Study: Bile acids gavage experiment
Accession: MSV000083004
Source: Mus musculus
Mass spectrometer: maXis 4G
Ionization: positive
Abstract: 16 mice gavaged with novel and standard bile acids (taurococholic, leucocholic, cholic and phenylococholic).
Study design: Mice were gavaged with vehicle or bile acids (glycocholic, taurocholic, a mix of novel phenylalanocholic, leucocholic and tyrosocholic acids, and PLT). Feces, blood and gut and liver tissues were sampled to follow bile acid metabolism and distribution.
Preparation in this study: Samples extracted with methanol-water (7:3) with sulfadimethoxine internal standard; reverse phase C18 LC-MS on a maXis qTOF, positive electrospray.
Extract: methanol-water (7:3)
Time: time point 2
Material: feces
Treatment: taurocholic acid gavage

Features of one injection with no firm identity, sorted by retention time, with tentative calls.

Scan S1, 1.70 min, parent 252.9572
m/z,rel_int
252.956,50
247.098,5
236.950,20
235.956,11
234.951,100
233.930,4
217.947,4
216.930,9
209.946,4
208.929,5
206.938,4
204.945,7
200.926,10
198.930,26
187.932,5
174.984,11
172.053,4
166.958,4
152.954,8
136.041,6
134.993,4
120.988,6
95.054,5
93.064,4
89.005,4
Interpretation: Reads as inorganic or metal-containing ion. A better scan would help confirm this.

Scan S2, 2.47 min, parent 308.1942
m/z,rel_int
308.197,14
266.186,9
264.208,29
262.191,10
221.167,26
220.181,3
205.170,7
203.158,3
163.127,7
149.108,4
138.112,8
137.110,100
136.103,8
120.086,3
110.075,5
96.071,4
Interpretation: Best ion formula, uncertain: C16H26N3O3+. A better scan would help confirm this. Much of the strong signal is not assigned to this ion.

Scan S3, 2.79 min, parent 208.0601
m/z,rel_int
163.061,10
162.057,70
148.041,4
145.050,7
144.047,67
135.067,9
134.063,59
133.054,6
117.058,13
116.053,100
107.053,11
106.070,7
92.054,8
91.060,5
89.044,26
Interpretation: Best ion formula, uncertain: C10H10NO4+. Another ion of the same compound would help confirm this. Much of the strong signal is not assigned to this ion.

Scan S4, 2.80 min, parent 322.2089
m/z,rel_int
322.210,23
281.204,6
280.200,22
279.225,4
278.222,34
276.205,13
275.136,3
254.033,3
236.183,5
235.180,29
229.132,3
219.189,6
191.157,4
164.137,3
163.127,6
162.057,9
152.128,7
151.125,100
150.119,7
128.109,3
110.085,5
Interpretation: Precursor loses C2H2O to 280.200, CO2 to 278.222, CH2O2 to 276.205. Formula: undetermined. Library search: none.

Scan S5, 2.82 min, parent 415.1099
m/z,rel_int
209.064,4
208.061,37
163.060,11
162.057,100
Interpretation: Composition C20H19N2O8+; not identified further. Another ion of the same compound would help confirm this. Much of the strong signal is not assigned to this ion.

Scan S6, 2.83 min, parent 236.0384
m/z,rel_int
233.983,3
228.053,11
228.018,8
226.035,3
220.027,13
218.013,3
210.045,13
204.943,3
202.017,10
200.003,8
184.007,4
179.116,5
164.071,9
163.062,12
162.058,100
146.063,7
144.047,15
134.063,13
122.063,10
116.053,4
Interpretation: Tentative formulas, best first: C8H14NO3S2+ (41% of fragment height). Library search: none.

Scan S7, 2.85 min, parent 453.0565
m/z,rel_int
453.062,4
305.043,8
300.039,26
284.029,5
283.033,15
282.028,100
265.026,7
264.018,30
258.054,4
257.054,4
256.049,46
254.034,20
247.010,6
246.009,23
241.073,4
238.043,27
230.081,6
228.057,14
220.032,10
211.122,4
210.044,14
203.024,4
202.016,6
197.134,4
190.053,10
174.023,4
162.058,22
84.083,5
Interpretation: Tentative formulas, best first: C18H17N2O10S+ (97% of fragment height). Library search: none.

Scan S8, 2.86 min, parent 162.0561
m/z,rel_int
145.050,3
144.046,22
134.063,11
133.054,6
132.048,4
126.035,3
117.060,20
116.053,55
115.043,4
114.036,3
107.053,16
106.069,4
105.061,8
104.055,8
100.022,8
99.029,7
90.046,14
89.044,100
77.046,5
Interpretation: Best ion formula, uncertain: C6H12NO2S+. This spectrum alone may not be enough to confirm it.

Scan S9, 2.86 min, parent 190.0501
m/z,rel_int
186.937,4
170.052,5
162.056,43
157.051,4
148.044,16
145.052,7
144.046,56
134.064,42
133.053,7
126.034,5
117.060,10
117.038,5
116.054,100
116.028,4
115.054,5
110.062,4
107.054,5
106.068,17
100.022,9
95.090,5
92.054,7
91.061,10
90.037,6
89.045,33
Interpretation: Reads as metal adduct ion.

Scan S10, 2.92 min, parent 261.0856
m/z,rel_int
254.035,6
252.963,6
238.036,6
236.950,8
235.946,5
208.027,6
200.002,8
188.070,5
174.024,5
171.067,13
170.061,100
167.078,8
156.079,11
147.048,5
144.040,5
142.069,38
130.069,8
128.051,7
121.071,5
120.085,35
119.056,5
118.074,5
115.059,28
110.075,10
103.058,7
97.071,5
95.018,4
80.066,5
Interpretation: Best ion formula, uncertain: C13H13N2O4+.

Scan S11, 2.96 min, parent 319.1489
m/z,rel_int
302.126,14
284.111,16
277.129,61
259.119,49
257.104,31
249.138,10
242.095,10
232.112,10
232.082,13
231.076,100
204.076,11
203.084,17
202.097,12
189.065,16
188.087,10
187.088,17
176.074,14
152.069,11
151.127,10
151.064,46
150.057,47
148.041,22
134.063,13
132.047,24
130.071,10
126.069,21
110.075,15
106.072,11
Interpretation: Likely formula C14H18N6O3 ([M+H]+, ion C14H19N6O3+).
Fragment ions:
  m/z 302.126 C14H16N5O3+
  m/z 277.129 C13H17N4O3+
  m/z 259.119 C13H15N4O2+
  m/z 257.104 C13H13N4O2+
  m/z 231.076 C12H11N2O3+
  m/z 202.097 C11H12N3O+
  m/z 187.088 C11H11N2O+
  m/z 151.064 C8H9NO2+•
  m/z 148.041 C8H6NO2+

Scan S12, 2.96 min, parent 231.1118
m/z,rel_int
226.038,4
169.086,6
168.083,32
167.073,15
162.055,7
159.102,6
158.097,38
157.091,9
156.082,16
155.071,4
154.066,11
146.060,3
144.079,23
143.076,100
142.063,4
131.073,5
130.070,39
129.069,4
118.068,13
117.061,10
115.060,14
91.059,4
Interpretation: Composition C13H15N2O2+; not identified further. A better scan would help confirm this. Much of the strong signal is not assigned to this ion.

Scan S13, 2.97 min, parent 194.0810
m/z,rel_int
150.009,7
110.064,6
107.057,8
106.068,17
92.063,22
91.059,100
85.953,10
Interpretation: Best ion formula, uncertain: C10H12NO3+. Much of the strong signal is not assigned to this ion.

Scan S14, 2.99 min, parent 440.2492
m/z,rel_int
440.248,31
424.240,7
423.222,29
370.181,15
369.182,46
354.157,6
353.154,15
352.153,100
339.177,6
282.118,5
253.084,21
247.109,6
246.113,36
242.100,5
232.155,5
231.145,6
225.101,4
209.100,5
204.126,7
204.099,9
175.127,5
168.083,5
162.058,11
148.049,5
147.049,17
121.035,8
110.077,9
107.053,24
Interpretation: Best ion formula, uncertain: C25H34N3O4+. This spectrum alone may not be enough to confirm it.
Fragment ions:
  m/z 369.182 C21H25N2O4+
  m/z 352.153 C21H22NO4+
  m/z 253.084 C14H11N3O2+•
  m/z 247.109 C13H15N2O3+
  m/z 246.113 C14H16NO3+
  m/z 232.155 C11H22NO4+
  m/z 204.099 C7H14N3O4+
Structure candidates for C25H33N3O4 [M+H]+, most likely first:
  O=C(C=Cc1ccc(O)cc1)NCCCNCCCCNC(=O)CCc1ccc(O)cc1 (in silico): 0.11
  none of these: 0.89

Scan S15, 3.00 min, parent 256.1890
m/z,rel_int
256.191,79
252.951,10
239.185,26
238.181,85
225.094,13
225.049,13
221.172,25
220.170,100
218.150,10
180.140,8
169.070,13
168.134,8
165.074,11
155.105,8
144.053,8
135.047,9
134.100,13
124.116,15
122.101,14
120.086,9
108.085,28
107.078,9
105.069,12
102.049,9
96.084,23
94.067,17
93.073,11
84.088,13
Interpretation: Likely formula C14H25NO3 ([M+H]+, ion C14H26NO3+).

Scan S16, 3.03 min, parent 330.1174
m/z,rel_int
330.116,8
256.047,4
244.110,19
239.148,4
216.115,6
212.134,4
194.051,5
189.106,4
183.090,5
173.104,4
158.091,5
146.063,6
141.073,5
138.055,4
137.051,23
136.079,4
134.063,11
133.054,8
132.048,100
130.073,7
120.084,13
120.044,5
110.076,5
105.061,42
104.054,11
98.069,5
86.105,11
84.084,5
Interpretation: Best ion formula, uncertain: C15H16N5O4+. A better scan would help confirm this. Much of the strong signal is not assigned to this ion.

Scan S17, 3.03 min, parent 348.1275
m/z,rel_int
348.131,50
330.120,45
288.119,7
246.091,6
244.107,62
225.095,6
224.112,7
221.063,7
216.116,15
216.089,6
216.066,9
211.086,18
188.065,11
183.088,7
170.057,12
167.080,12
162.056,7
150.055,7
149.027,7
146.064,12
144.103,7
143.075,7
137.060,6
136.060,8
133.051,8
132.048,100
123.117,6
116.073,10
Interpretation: Precursor loses H2O to 330.120. Fragments with one fitting formula: 123.117 C9H15+. Formula: undetermined. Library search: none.

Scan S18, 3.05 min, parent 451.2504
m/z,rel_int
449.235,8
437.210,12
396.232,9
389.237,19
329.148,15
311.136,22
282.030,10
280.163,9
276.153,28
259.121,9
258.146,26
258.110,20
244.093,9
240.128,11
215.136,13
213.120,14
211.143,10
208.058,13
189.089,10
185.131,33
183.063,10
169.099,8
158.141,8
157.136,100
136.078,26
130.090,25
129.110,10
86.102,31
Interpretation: Formula: undetermined. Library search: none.

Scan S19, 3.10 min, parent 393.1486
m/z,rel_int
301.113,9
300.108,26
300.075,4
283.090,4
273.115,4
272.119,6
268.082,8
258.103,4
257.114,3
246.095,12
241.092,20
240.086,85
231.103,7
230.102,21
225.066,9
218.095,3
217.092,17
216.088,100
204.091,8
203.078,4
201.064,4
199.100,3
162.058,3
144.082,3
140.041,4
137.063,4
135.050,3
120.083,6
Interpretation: [M+H]+ of C16H20N6O6; best candidate, uncertain: COC(=O)NC(C(=O)OC)C(O)Cc1c(C)nc2n(C)c3nc[nH]c3c(=O)n12.
Fragment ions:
  m/z 300.108 C14H14N5O3+
  m/z 246.095 C8H14N4O5+•
  m/z 240.086 C11H14NO5+
  m/z 230.102 C10H16NO5+
  m/z 225.066 C13H9N2O2+
Structure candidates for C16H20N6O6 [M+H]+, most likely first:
  COC(=O)NC(C(=O)OC)C(O)Cc1c(C)nc2n(C)c3nc[nH]c3c(=O)n12: 0.62
  COC(=O)NC(CC(O)c1c(C)nc2n(C)c3nc[nH]c3c(=O)n12)C(=O)OC (in silico): 0.03
  none of these: 0.35
